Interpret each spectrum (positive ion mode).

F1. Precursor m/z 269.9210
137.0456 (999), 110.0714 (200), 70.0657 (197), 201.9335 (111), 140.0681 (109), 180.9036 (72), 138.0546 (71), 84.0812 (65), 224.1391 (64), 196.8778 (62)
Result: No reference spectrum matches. Formula: undetermined. RT 0.3 min.

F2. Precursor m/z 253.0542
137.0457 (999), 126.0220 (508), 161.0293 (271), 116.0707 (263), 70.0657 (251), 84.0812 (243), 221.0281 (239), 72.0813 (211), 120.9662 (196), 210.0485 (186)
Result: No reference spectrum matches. Formula: undetermined. Mass differences fit CH4O to 221.0281, HNCO to 210.0485. RT 0.3 min.

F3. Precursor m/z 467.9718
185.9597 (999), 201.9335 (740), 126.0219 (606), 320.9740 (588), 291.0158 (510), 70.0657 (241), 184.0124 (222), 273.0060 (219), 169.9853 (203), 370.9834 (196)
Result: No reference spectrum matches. Formula: undetermined. Fragments with one fitting formula: 70.0657 C4H8N+. Possible markers: 70.0657 (proline immonium). RT 0.4 min.

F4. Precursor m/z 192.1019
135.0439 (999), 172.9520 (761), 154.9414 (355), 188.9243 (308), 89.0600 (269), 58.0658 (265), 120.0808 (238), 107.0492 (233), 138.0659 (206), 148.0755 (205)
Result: Best ion formula, uncertain: C11H14NO2+. RT 0.5 min.
Peak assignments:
148.0755 C9H10NO+ (C2H4O lost)
135.0439 C8H7O2+ (C3H7N lost)
120.0808 C8H10N+ (C3H4O2 lost)
107.0492 C7H7O+ (C4H7NO lost)
58.0658 C3H8N+

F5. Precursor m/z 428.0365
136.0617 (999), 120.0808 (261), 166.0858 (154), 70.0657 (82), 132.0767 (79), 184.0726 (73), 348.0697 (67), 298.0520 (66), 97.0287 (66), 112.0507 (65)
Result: [M+H]+ of C10H15N5O10P2; a weak lead is Adenosine 5'-diphosphate, Nc1ncnc2c1ncn2C1OC(COP(=O)(O)OP(=O)(O)O)C(O)C1O or something close to it. Likely class: Purine nucleotides. RT 0.6 min.
Candidates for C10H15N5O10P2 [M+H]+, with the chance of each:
Adenosine 5'-diphosphate, Nc1ncnc2c1ncn2C1OC(COP(=O)(O)OP(=O)(O)O)C(O)C1O, p=0.33
Adenosine 3',5'-diphosphate, Nc1ncnc2c1ncn2C1OC(COP(=O)(O)O)C(OP(=O)(O)O)C1O, p=0.06
not listed, p=0.61
Peak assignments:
348.0697 C10H15N5O7P+ (HPO3 lost)
184.0726 C7H10N3O3+
132.0767 C4H10N3O2+
120.0808 C8H10N+
112.0507 C4H6N3O+
97.0287 C5H5O2+
70.0657 C4H8N+

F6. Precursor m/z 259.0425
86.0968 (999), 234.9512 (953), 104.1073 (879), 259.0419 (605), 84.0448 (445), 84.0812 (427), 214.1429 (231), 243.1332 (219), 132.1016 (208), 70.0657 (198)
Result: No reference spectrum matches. Formula: undetermined. Fragments with one fitting formula: 84.0448 C4H6NO+. Possible markers: 84.0448 (glutamate or glutamine fragment). RT 0.9 min.

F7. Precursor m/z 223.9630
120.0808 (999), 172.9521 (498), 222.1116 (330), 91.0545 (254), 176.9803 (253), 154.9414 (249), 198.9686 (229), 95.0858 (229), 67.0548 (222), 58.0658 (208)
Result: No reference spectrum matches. Formula: undetermined. RT 1.0 min.

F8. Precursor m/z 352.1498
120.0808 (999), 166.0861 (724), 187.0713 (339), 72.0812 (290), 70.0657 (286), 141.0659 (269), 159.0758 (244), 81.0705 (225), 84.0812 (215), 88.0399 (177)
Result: [M+H]+ of C16H21N3O6; a weak lead is Ala-Asp-Phe, CC(N)C(=O)NC(CC(=O)O)C(=O)NC(Cc1ccccc1)C(=O)O or something close to it. RT 1.2 min.
Candidates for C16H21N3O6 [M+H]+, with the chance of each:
Ala-Asp-Phe, CC(N)C(=O)NC(CC(=O)O)C(=O)NC(Cc1ccccc1)C(=O)O, p=0.64
not listed, p=0.36
Peak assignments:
187.0713 C7H11N2O4+
166.0861 C9H12NO2+
159.0758 C6H11N2O3+
141.0659 C6H9N2O2+
120.0808 C8H10N+
88.0399 C3H6NO2+
84.0812 C5H10N+
81.0705 C6H9+
72.0812 C4H10N+
70.0657 C4H8N+

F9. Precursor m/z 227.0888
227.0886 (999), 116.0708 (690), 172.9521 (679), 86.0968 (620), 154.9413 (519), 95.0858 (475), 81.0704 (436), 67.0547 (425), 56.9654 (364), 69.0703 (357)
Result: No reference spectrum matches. Formula: undetermined. Fragments with one fitting formula: 116.0708 C5H10NO2+, 95.0858 C7H11+, 81.0704 C6H9+, 69.0703 C5H9+, 67.0547 C5H7+. RT 1.6 min.

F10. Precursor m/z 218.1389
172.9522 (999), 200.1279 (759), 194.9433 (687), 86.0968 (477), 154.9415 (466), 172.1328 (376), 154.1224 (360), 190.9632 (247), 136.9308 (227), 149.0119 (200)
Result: Best ion formula, uncertain: C10H20NO4+. RT 2.0 min.

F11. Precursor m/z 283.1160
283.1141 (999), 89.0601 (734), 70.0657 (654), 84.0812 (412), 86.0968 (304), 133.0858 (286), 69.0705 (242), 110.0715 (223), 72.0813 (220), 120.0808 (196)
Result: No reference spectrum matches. Formula: undetermined. Fragments with one fitting formula: 120.0808 C8H10N+, 110.0715 C5H8N3+, 89.0601 C4H9O2+, 86.0968 C5H12N+, 84.0812 C5H10N+, 72.0813 C4H10N+, 70.0657 C4H8N+, 69.0705 C5H9+. Possible markers: 120.0808 (phenylalanine immonium), 110.0715 (histidine immonium), 89.0601 (polyethylene glycol unit). RT 2.2 min.

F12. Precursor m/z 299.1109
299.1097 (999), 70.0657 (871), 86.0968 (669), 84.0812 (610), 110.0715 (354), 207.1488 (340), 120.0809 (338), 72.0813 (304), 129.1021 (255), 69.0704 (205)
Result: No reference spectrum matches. Candidate ion formulas, none certain: C8H20N4O6P+, score 0.30. Fragments with one fitting formula: 120.0809 C8H10N+, 110.0715 C5H8N3+, 86.0968 C5H12N+, 84.0812 C5H10N+, 72.0813 C4H10N+, 70.0657 C4H8N+, 69.0704 C5H9+. Possible markers: 120.0809 (phenylalanine immonium), 110.0715 (histidine immonium), 86.0968 (leucine or isoleucine immonium). RT 2.2 min.

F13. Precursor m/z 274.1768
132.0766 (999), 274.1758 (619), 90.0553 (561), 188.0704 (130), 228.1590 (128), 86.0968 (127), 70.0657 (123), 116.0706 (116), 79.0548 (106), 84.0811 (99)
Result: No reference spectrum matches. Candidate ion formulas, none certain: C12H24N3O4+, score 0.52. The first would be C12H23N3O4 as [M+H]+. Under C12H24N3O4+: main product ions: 132.0766 C4H10N3O2+, 116.0706 C5H10NO2+, 90.0553 C3H8NO2+, 86.0968 C5H12N+, 84.0811 C5H10N+, 79.0548 C6H7+, 70.0657 C4H8N+. RT 2.2 min.

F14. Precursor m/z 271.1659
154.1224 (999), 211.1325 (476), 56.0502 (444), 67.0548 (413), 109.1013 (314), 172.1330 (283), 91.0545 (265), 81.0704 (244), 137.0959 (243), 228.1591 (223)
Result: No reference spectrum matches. Candidate ion formulas, none certain: C13H23N2O4+, score 0.14. Fragments with one fitting formula: 109.1013 C8H13+, 91.0545 C7H7+, 81.0704 C6H9+, 67.0548 C5H7+, 56.0502 C3H6N+. Possible markers: 91.0545 (benzyl or tropylium). RT 2.2 min.

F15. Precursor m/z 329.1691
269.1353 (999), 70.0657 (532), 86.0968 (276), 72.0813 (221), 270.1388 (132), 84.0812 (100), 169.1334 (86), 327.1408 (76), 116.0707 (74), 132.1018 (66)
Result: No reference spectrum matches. Formula: undetermined. Fragments with one fitting formula: 116.0707 C5H10NO2+, 86.0968 C5H12N+, 84.0812 C5H10N+, 72.0813 C4H10N+, 70.0657 C4H8N+. Possible markers: 86.0968 (leucine or isoleucine immonium), 70.0657 (proline immonium). RT 2.3 min.

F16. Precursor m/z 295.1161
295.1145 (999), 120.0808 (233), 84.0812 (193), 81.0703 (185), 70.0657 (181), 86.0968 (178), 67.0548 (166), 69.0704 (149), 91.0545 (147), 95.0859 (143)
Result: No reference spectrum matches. Formula: undetermined. Fragments with one fitting formula: 120.0808 C8H10N+, 95.0859 C7H11+, 91.0545 C7H7+, 86.0968 C5H12N+, 84.0812 C5H10N+, 81.0703 C6H9+, 70.0657 C4H8N+, 69.0704 C5H9+, 67.0548 C5H7+. Possible markers: 120.0808 (phenylalanine immonium), 91.0545 (benzyl or tropylium), 86.0968 (leucine or isoleucine immonium). RT 2.3 min.

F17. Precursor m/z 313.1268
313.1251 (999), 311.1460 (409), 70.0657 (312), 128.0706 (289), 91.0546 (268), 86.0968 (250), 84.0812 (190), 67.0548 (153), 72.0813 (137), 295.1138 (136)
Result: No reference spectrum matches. Formula: undetermined. Fragments with one fitting formula: 91.0546 C7H7+, 86.0968 C5H12N+, 84.0812 C5H10N+, 72.0813 C4H10N+, 70.0657 C4H8N+, 67.0548 C5H7+. Possible markers: 91.0546 (benzyl or tropylium), 86.0968 (leucine or isoleucine immonium), 84.0812 (lysine or pipecolate immonium). RT 2.3 min.

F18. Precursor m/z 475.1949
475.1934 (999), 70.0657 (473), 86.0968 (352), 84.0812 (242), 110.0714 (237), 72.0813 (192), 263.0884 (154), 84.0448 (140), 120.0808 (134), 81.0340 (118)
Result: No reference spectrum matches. Formula: undetermined. Fragments with one fitting formula: 120.0808 C8H10N+, 110.0714 C5H8N3+, 86.0968 C5H12N+, 84.0812 C5H10N+, 84.0448 C4H6NO+, 81.0340 C5H5O+, 72.0813 C4H10N+, 70.0657 C4H8N+. Possible markers: 120.0808 (phenylalanine immonium), 110.0714 (histidine immonium), 84.0812 (lysine or pipecolate immonium). RT 2.4 min.

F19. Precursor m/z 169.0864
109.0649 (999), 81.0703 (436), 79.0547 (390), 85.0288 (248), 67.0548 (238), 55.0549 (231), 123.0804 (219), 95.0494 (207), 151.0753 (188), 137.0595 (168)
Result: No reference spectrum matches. Formula: undetermined. Mass differences fit H2O to 151.0753, CH4O to 137.0595, CH2O2 to 123.0804, C2H4O2 to 109.0649. Fragments with one fitting formula: 109.0649 C7H9O+, 95.0494 C6H7O+, 85.0288 C4H5O2+, 81.0703 C6H9+, 79.0547 C6H7+, 67.0548 C5H7+, 55.0549 C4H7+. RT 2.4 min.

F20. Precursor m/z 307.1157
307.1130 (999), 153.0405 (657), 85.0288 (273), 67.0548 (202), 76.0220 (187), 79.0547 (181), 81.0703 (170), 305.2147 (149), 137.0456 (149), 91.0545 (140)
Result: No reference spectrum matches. Formula: undetermined. Fragments with one fitting formula: 91.0545 C7H7+, 85.0288 C4H5O2+, 81.0703 C6H9+, 79.0547 C6H7+, 67.0548 C5H7+. Possible markers: 91.0545 (benzyl or tropylium). RT 2.4 min.

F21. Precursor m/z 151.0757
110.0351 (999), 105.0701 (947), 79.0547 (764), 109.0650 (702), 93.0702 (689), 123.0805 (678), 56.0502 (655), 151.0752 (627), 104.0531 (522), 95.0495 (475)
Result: The ion is C9H11O2+. RT 2.4 min.
Peak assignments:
151.0752 precursor
123.0805 C8H11O+ (CO lost)
109.0650 C7H9O+ (C2H2O lost)
105.0701 C8H9+ (CH2O2 lost)
95.0495 C6H7O+ (C3H4O lost)
93.0702 C7H9+ (C2H2O2 lost)
79.0547 C6H7+ (C3H4O2 lost)

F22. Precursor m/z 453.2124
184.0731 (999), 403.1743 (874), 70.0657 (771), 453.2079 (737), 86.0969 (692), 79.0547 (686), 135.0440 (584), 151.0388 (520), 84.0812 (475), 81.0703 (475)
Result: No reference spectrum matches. Formula: undetermined. Fragments with one fitting formula: 86.0969 C5H12N+, 84.0812 C5H10N+, 81.0703 C6H9+, 79.0547 C6H7+, 70.0657 C4H8N+. Possible markers: 84.0812 (lysine or pipecolate immonium), 70.0657 (proline immonium). RT 2.4 min.

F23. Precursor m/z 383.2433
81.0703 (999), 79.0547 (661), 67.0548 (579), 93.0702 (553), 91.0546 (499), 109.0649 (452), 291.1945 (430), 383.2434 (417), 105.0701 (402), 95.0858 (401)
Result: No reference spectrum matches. Candidate ion formulas, none certain: C22H31N4O2+, score 0.15. Fragments with one fitting formula: 109.0649 C7H9O+, 105.0701 C8H9+, 95.0858 C7H11+, 93.0702 C7H9+, 91.0546 C7H7+, 81.0703 C6H9+, 79.0547 C6H7+, 67.0548 C5H7+. Possible markers: 91.0546 (benzyl or tropylium). RT 2.4 min.

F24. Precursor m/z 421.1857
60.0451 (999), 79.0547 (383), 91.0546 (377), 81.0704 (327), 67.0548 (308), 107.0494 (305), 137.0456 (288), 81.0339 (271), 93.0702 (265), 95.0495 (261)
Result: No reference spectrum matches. Candidate ion formulas, none certain: C23H25N4O4+, score 0.37. Fragments with one fitting formula: 107.0494 C7H7O+, 95.0495 C6H7O+, 93.0702 C7H9+, 91.0546 C7H7+, 81.0704 C6H9+, 81.0339 C5H5O+, 79.0547 C6H7+, 67.0548 C5H7+, 60.0451 C2H6NO+. Possible markers: 91.0546 (benzyl or tropylium). RT 2.4 min.

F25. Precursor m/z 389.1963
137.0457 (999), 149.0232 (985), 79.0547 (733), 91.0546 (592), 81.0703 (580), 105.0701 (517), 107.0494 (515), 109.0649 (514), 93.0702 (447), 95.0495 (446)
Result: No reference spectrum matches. Formula: undetermined. Fragments with one fitting formula: 109.0649 C7H9O+, 107.0494 C7H7O+, 105.0701 C8H9+, 95.0495 C6H7O+, 93.0702 C7H9+, 91.0546 C7H7+, 81.0703 C6H9+, 79.0547 C6H7+. Possible markers: 91.0546 (benzyl or tropylium). RT 2.4 min.

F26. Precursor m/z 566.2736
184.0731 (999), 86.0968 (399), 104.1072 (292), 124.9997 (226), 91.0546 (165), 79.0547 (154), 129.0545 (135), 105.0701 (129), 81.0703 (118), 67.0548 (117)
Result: Best ion formula, uncertain: C25H45NO11P+. RT 2.5 min.
Peak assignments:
184.0731 C5H15NO4P+
129.0545 C6H9O3+
124.9997 C2H6O4P+
105.0701 C8H9+
104.1072 C5H14NO+
91.0546 C7H7+
86.0968 C5H12N+
81.0703 C6H9+
79.0547 C6H7+
67.0548 C5H7+

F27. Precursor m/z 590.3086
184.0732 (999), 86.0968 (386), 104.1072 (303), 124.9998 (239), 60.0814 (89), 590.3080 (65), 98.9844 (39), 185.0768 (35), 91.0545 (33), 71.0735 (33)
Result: Best ion formula, uncertain: C28H49NO10P+. RT 2.5 min.
Peak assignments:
590.3080 precursor
184.0732 C5H15NO4P+
124.9998 C2H6O4P+
104.1072 C5H14NO+
86.0968 C5H12N+
60.0814 C3H10N+

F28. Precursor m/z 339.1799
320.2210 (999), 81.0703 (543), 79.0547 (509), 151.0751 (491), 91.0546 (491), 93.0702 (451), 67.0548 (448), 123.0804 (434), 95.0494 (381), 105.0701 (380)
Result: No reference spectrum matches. Formula: undetermined. Fragments with one fitting formula: 105.0701 C8H9+, 95.0494 C6H7O+, 93.0702 C7H9+, 91.0546 C7H7+, 81.0703 C6H9+, 79.0547 C6H7+, 67.0548 C5H7+. Possible markers: 91.0546 (benzyl or tropylium). RT 2.5 min.

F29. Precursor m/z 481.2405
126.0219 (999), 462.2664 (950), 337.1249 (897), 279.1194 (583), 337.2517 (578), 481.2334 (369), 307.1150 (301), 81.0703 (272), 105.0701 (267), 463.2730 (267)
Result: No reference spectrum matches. Formula: undetermined. Fragments with one fitting formula: 105.0701 C8H9+, 81.0703 C6H9+. RT 2.6 min.

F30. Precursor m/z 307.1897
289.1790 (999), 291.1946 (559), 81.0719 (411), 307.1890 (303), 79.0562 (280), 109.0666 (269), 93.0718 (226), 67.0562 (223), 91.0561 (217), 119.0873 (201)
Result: The ion is C18H27O4+. Some main peaks are unassigned, so the spectrum may be mixed. RT 2.6 min.

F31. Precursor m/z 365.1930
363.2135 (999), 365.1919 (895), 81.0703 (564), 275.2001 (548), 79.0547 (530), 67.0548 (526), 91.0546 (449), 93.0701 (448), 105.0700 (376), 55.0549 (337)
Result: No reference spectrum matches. Formula: undetermined. Fragments with one fitting formula: 105.0700 C8H9+, 93.0701 C7H9+, 91.0546 C7H7+, 81.0703 C6H9+, 79.0547 C6H7+, 67.0548 C5H7+, 55.0549 C4H7+. Possible markers: 91.0546 (benzyl or tropylium). RT 2.7 min.

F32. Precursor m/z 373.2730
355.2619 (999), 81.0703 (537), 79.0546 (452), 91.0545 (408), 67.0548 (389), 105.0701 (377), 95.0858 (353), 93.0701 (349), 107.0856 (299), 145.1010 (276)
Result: The ion is C24H37O3+. RT 2.7 min.
Peak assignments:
145.1010 C11H13+
107.0856 C8H11+
105.0701 C8H9+
95.0858 C7H11+
93.0701 C7H9+
91.0545 C7H7+
81.0703 C6H9+
79.0546 C6H7+
67.0548 C5H7+

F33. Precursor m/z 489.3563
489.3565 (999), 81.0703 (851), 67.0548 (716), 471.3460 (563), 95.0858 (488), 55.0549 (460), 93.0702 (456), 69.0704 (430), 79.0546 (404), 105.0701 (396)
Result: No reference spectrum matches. Formula: undetermined. Mass differences fit H2O to 471.3460. Fragments with one fitting formula: 105.0701 C8H9+, 95.0858 C7H11+, 93.0702 C7H9+, 81.0703 C6H9+, 79.0546 C6H7+, 69.0704 C5H9+, 67.0548 C5H7+, 55.0549 C4H7+. RT 2.9 min.

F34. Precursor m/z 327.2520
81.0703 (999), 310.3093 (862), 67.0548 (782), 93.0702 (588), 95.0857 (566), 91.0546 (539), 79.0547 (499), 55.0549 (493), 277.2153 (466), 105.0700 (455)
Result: C19H35O4+; most likely C19H34O4 as [M+H]+. No structure assigned. Likely class: Fatty Acyls. RT 3.0 min.
Peak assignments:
105.0700 C8H9+
95.0857 C7H11+
93.0702 C7H9+
91.0546 C7H7+
81.0703 C6H9+
79.0547 C6H7+
67.0548 C5H7+
55.0549 C4H7+

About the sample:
Organism: Mus musculus
Instrument: Q Exactive Plus
Study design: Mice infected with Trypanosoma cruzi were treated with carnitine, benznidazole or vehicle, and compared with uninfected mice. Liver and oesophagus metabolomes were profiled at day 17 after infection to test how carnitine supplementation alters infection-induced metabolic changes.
Health: acute Chagas disease
Material: oesophagus
Method: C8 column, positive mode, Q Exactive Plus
Treatment: infected, benznidazole
Time: 17 days after infection
Strain: C3H/HeJ
Title: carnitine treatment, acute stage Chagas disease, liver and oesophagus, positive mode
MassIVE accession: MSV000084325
